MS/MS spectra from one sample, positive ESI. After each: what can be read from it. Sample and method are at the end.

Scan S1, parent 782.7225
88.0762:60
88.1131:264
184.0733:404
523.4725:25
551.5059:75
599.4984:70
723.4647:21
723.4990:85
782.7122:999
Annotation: By mass alone: 88.1131 C5H14N+, 88.0762 C4H10NO+. It comes off at 565 s.

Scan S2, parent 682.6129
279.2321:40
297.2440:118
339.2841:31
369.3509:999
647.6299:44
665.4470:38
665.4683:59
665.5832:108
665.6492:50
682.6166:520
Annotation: Tentative composition C45H80NO3+. This ion alone may not settle the call. Estimated probability 0.73. It comes off at 575 s.
Peaks: m/z 297.2440 C18H33O3+; m/z 369.3509 C27H45+; m/z 682.6166 precursor

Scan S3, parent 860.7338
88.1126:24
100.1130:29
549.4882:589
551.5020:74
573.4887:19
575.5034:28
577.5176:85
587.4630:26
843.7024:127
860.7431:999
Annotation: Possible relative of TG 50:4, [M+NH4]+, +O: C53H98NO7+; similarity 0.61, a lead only. It comes off at 578 s.

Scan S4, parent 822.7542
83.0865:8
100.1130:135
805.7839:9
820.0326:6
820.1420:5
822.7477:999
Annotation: By mass alone: 100.1130 C6H14N+, 83.0865 C6H11+. It comes off at 580 s.

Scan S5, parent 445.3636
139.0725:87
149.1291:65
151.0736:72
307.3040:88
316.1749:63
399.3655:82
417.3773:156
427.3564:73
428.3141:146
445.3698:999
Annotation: By mass alone: 149.1291 C6H17N2O2+. It comes off at 582 s.

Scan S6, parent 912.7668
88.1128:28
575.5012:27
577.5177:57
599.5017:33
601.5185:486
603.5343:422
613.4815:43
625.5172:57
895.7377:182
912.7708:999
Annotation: Tentative composition C57H102NO7+. It comes off at 586 s.
Peaks: m/z 577.5177 C37H69O4+; m/z 601.5185 C39H69O4+; m/z 603.5343 C39H71O4+; m/z 613.4815 C39H65O5+; m/z 895.7377 C57H99O7+ (NH3 lost); m/z 912.7708 precursor

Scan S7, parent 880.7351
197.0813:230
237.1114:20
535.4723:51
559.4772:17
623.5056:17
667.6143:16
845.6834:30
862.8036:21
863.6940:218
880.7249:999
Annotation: C56H98NO6+; most likely C56H94O6 as [M+NH4]+. No structure assigned. This scan alone may not settle the call. Estimated probability 0.89. It comes off at 591 s.
Peaks: m/z 197.0813 C10H13O4+; m/z 535.4723 C34H63O4+; m/z 623.5056 C41H67O4+

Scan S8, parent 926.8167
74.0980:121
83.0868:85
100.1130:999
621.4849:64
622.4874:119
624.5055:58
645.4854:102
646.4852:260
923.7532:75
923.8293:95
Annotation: Tentative composition C59H108NO6+. This scan alone may not settle the call. Estimated probability 0.73. It comes off at 595 s.
Peaks: m/z 83.0868 C6H11+

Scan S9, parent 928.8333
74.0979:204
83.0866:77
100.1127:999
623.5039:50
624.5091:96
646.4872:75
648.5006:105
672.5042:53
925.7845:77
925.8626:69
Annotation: Tentative composition C59H110NO6+. Estimated probability 0.57. It comes off at 606 s.
Peaks: m/z 83.0866 C6H11+

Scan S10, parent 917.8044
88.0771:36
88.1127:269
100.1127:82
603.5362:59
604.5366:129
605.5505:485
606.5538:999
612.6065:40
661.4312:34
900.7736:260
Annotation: By mass alone: 100.1127 C6H14N+, 88.1127 C5H14N+. It comes off at 609 s.

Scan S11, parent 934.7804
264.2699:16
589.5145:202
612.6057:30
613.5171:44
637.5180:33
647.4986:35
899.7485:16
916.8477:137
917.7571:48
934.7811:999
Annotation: Losses from the precursor: NH3 to 917.7571. It comes off at 609 s.

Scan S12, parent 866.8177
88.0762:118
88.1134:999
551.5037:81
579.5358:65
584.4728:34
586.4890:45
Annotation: Tentative composition C54H108NO6+. It comes off at 614 s.

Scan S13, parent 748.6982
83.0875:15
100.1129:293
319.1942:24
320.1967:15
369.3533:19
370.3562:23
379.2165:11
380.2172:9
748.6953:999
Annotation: Tentative composition C51H90NO2+. Estimated probability 0.43. It comes off at 640 s.
Peaks: m/z 369.3533 C27H45+; m/z 748.6953 precursor

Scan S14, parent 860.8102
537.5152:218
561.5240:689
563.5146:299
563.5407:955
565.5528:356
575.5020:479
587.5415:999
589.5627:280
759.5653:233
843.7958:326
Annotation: The ion is C55H106NO5+. This scan alone may not settle the call. Estimated probability 0.91. It comes off at 644 s.
Peaks: m/z 561.5240 C37H69O3+; m/z 563.5407 C37H71O3+; m/z 575.5020 C37H67O4+; m/z 587.5415 C39H71O3+

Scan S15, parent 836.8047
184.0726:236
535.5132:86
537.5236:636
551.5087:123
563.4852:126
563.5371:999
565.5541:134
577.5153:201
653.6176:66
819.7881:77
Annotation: The ion is C53H106NO5+. This scan alone may not settle the call. It comes off at 655 s.

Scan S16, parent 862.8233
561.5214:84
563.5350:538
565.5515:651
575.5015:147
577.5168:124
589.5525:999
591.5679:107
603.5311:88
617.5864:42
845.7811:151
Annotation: The ion is C55H108NO5+. This scan alone may not settle the call. It comes off at 655 s.

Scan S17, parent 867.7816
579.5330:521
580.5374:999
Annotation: Tentative composition C55H104NaO5+. This ion alone may not settle the call. It comes off at 656 s.

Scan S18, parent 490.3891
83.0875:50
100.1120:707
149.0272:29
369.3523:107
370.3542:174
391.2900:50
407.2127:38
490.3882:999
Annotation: C30H52NO4+; most likely C30H51NO4 as [M+H]+. No structure assigned. This scan alone may not settle the call. Estimated probability 0.73. It comes off at 659 s.
Peaks: m/z 100.1120 C6H14N+; m/z 369.3523 C27H45+ (C3H7NO4 lost); m/z 490.3882 precursor

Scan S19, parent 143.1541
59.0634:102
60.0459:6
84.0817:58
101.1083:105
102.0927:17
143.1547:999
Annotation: C8H19N2+; most likely C8H18N2 as [M+H]+. No structure assigned. Estimated probability 0.87. It comes off at 671 s.
Peaks: m/z 84.0817 C5H10N+ (C3H9N lost); m/z 101.1083 C5H13N2+ (C3H6 lost); m/z 143.1547 precursor
Chance of each structure for C8H18N2 [M+H]+: N,N'-di(propan-2-yl)ethene-1,2-diamine, CC(C)NC=CNC(C)C (0.06); N,N'-di(propan-2-yl)ethanimidamide, CC(=NC(C)C)NC(C)C (0.06); not listed (0.88)

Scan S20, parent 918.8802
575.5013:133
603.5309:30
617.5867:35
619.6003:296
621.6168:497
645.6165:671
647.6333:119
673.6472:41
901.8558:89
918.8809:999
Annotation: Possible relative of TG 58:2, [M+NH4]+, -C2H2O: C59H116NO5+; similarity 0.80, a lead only. Losses from the precursor: NH3 to 901.8558. It comes off at 684 s.

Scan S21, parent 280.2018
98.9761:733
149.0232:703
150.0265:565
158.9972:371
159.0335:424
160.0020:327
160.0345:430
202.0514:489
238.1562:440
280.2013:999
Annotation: Losses from the precursor: C3H6 to 238.1562. It comes off at 687 s.

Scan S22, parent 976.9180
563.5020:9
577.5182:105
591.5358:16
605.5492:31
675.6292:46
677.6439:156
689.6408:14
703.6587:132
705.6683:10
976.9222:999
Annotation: Tentative composition C62H120NO6+. It comes off at 697 s.

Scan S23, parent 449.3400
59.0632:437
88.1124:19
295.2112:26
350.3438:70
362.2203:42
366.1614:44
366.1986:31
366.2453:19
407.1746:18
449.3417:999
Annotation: Tentative composition C29H46NaO2+. This ion alone may not settle the call. It comes off at 698 s.

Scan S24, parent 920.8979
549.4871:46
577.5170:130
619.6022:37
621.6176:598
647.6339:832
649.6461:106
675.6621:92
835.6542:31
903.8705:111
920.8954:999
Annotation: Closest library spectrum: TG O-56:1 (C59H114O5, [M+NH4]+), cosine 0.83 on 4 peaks; too weak to name it. Losses from the precursor: NH3 to 903.8705. It comes off at 699 s.

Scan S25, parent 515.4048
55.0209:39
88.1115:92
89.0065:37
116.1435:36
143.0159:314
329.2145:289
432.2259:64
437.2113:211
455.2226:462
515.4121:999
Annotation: By mass alone: 116.1435 C7H18N+, 88.1115 C5H14N+. It comes off at 704 s.

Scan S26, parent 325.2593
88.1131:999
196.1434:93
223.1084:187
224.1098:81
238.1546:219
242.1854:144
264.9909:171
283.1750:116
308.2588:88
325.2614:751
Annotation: By mass alone: 88.1131 C5H14N+. It comes off at 708 s.

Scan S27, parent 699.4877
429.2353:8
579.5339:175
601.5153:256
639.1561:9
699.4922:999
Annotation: Tentative formulas, best first: C39H73O6P2+ (86% of fragment height). It comes off at 728 s.

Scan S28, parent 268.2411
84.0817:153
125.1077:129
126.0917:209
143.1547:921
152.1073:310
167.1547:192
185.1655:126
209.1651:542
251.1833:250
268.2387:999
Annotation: By mass alone: 84.0817 C5H10N+. It comes off at 746 s.

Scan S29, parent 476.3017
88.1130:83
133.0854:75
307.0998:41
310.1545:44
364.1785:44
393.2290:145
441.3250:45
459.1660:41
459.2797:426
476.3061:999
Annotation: By mass alone: 88.1130 C5H14N+. It comes off at 759 s.

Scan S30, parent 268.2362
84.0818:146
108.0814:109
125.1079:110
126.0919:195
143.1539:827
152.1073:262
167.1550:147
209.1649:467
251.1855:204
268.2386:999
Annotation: By mass alone: 143.1539 C8H19N2+. It comes off at 768 s.

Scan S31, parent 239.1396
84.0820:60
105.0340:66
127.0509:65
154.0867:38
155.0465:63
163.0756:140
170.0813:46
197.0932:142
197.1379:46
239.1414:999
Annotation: Tentative formulas, best first: C12H19N2O3+ (70% of fragment height). Losses from the precursor: C3H6 to 197.0932. It comes off at 771 s.

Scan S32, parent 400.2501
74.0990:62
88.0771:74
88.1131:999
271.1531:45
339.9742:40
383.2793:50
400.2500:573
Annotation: Tentative formulas, best first: C21H38NO4S+ (49% of fragment height); C24H34NO4+ (39% of fragment height). By mass alone: 88.1131 C5H14N+. It comes off at 777 s.

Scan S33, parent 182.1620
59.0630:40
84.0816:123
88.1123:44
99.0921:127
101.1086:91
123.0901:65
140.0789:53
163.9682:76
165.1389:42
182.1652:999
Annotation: By mass alone: 88.1123 C5H14N+. It comes off at 814 s.

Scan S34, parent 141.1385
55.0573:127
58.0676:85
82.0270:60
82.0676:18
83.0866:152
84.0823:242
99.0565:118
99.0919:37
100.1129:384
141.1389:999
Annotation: Tentative composition C8H17N2+. It comes off at 819 s.

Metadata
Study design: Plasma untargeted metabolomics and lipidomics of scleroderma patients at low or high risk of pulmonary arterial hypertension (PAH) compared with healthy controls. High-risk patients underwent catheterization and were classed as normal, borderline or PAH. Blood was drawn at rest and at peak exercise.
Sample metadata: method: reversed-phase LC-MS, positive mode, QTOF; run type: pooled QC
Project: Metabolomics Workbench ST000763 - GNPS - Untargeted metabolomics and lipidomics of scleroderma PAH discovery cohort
